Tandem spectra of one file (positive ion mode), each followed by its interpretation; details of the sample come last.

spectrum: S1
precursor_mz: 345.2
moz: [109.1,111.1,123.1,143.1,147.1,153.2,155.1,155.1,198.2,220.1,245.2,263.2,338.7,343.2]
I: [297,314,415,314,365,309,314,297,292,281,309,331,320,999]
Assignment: Ion formula probably C21H29O4+. RT 7.0 min.

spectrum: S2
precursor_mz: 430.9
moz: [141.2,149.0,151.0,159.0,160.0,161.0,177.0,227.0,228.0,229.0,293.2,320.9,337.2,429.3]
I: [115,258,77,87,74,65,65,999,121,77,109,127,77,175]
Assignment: Reads as inorganic or metal-containing ion. This scan alone may not settle the call. RT 10.8 min.

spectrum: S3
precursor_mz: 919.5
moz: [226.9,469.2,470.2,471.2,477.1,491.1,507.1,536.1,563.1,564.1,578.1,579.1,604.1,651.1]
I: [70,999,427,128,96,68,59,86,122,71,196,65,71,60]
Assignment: Ion formula probably C46H72NaO17+. RT 11.3 min.

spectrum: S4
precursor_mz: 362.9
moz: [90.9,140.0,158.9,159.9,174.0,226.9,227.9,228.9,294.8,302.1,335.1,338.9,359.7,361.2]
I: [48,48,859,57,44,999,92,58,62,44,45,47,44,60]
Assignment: Reads as inorganic or metal-containing ion. This scan alone may not settle the call. RT 11.5 min.

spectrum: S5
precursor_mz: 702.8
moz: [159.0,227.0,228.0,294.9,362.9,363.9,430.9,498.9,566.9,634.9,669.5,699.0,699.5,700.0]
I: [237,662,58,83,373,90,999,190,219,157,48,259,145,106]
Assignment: Probably not a sample metabolite as such: salt cluster ion, C9H8O16ClF3Na7K2+. RT 11.7 min.

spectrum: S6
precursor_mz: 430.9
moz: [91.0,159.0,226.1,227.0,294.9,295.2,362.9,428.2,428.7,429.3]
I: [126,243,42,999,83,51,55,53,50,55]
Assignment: Reads as inorganic or metal-containing ion. RT 11.8 min.

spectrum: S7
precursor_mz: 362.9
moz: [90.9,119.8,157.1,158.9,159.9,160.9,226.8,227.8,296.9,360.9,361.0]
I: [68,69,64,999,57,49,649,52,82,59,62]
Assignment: Reads as inorganic or metal-containing ion. This scan alone may not settle the call. RT 12.0 min.

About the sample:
Organism: Cyanobacteria
Instrument: maXis
Preparation in this study: Cyanobacterial extracts fractionated in 96-well plates, analyzed by LC-ESI-qToF MS/MS on a maXis instrument.
Study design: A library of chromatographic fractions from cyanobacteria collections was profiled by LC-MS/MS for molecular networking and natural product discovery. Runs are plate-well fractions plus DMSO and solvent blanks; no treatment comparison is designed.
Method: LC-ESI-qToF MS/MS, maXis
Study: Cyanobacteria
